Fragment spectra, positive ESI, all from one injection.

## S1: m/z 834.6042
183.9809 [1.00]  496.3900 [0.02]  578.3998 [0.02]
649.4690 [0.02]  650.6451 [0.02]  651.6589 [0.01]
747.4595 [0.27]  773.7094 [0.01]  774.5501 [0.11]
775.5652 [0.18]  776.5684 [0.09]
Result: Likely formula C48H84NO8P ([M+H]+, ion C48H85NO8P+). A better scan would help confirm this. RT = 19.7 min.
Peaks: 775.5652 C46H80O7P+ (loss of C2H5NO) | 774.5501 C45H77NO7P+ (loss of C3H8O)

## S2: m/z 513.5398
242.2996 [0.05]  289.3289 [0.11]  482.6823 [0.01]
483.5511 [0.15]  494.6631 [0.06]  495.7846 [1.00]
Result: Reads as inorganic or metal-containing ion. RT = 19.9 min

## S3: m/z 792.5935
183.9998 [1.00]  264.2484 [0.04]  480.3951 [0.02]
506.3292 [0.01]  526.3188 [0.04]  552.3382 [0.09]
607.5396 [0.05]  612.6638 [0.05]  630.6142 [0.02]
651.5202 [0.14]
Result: Ion formula probably C46H83NO7P+. A better scan would help confirm this. RT = 20.0 min

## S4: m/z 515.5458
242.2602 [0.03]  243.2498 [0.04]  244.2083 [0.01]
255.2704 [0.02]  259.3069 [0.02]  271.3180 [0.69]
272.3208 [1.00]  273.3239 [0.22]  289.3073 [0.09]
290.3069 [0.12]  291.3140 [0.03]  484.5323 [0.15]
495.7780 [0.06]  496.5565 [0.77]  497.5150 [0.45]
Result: Reads as inorganic or metal-containing ion. A better scan would help confirm this. RT = 20.0 min

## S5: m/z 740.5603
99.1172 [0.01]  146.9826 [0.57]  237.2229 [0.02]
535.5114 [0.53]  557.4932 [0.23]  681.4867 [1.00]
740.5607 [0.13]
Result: Tentatively the lipid PC O-32:1 (C40H80NO7P, [M+Na]+). RT = 20.0 min.
Peaks: 740.5607 precursor | 681.4867 C37H71NaO7P+ (loss of C3H9N) | 557.4932 C35H66NaO3+ | 535.5114 C35H67O3+ | 146.9826 C2H5NaO4P+

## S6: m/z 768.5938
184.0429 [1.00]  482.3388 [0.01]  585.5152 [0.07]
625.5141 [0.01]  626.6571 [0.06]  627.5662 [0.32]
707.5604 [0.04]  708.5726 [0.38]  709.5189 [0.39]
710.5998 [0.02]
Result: Ion formula probably C44H83NO7P+. RT = 20.2 min.
Peaks: 709.5189 C41H74O7P+ (loss of C3H9N) | 708.5726 C42H79NO5P+ (loss of C2H4O2)

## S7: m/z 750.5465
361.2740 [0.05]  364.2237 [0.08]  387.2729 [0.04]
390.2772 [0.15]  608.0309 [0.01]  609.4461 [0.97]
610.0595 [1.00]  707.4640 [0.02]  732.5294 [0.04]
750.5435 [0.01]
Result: The ion is C43H77NO7P+. A better scan would help confirm this. RT = 20.2 min

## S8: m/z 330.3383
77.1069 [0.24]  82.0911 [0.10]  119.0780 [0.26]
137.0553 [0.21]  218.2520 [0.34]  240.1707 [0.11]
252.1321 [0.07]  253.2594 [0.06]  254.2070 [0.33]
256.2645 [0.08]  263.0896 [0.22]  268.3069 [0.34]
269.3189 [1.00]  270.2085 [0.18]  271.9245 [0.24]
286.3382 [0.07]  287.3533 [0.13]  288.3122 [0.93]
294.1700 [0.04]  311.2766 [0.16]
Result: Ion formula probably C20H44NO2+. Much of the strong signal is not assigned to this ion. RT = 20.2 min

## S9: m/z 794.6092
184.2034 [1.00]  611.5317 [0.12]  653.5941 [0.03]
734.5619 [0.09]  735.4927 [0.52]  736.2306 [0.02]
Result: Ion formula probably C46H85NO7P+. A better scan would help confirm this. Much of the strong signal is not assigned to this ion. RT = 20.3 min

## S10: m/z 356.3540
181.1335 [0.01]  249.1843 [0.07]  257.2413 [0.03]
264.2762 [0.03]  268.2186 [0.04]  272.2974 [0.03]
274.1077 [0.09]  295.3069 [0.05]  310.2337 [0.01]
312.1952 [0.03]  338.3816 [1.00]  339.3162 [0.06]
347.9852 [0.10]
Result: The ion is C22H46NO2+. Much of the strong signal is not assigned to this ion. RT = 20.3 min

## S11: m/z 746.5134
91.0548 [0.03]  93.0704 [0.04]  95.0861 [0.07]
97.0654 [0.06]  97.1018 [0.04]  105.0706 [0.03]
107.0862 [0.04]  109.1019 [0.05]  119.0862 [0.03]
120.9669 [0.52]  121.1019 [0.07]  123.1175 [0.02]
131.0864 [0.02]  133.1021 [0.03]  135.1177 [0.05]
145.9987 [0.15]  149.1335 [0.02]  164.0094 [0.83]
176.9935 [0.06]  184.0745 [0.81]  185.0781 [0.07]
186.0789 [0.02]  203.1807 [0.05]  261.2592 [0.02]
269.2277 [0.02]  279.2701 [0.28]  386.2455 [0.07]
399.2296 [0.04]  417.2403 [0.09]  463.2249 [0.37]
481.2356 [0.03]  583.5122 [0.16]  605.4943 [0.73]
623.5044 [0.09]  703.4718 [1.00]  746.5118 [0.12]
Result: Ion formula probably C41H74NNaO7P+. Class: Glycerophospholipids. A better scan would help confirm this. RT = 20.3 min.
Peaks: 746.5118 precursor | 703.4718 C39H69NaO7P+ (loss of C2H5N) | 583.5122 C39H67O3+ | 463.2249 C23H37NaO6P+ | 417.2403 C19H39NaO6P+ | 399.2296 C19H37NaO5P+ | 386.2455 C18H38NNaO4P+ | 279.2701 C19H35O+ | 203.1807 C15H23+ | 176.9935 C3H7NaO5P+ | 164.0094 C2H8NNaO4P+ | 145.9987 C2H6NNaO3P+ | 135.1177 C10H15+ | 121.1019 C9H13+ | 109.1019 C8H13+ | 97.0654 C6H9O+ | 95.0861 C7H11+

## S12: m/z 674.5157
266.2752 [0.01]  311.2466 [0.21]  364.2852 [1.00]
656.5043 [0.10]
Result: Ion formula probably C37H73NO7P+. RT = 20.4 min

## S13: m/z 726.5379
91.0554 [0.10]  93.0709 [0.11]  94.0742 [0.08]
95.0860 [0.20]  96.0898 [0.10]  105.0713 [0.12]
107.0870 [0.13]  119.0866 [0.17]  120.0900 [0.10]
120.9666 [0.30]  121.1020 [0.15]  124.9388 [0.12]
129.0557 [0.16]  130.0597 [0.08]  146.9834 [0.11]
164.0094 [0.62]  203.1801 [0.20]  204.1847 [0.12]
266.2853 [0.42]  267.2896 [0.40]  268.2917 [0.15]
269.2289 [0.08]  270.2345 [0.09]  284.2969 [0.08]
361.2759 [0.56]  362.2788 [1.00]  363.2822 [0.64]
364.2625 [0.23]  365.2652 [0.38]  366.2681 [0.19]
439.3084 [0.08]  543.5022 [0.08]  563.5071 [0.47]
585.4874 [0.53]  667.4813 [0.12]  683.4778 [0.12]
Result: The ion is C41H75NO7P+. The selected precursor is its M+2 isotope peak. RT = 20.4 min

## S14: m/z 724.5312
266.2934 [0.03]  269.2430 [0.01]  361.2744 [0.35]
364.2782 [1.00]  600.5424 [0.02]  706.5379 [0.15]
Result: Ion formula probably C41H75NO7P+. Class: Glycerophospholipids. RT = 20.5 min.
Peaks: 361.2744 C23H37O3+

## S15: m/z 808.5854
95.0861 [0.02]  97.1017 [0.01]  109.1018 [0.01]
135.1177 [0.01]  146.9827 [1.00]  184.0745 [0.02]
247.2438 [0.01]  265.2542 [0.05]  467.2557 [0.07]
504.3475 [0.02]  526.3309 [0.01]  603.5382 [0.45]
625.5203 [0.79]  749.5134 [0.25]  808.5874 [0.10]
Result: The ion is C44H84NNaO8P+. Class: Glycerophospholipids. RT = 20.8 min.
Peaks: 808.5874 precursor | 749.5134 C41H75NaO8P+ (loss of C3H9N) | 603.5382 C39H71O4+ | 467.2557 C23H41NaO6P+ | 265.2542 C18H33O+ | 146.9827 C2H5NaO4P+

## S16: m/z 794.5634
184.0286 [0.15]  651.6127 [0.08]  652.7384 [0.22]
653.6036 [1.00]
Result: Ion formula probably C45H79NO8P+. The selected precursor is its M+2 isotope peak. RT = 20.8 min

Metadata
Organism: Homo sapiens
MS platform: LTQ Orbitrap Velos
This injection: material: cells; treatment: viral protein NSP2 plasmid; strain: HEK293T; time: 48 h
Data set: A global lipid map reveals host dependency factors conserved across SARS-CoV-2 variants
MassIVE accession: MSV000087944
